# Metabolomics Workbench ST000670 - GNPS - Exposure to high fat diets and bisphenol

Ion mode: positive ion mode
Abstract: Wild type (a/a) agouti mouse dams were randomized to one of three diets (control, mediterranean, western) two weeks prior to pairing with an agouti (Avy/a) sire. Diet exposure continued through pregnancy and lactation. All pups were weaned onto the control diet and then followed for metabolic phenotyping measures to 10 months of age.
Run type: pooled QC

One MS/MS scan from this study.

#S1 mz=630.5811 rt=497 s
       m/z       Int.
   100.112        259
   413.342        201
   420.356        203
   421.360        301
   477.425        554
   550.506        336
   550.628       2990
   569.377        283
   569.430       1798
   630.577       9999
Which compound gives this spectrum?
The ion is C39H77NNaO3+. This scan alone may not settle the call.
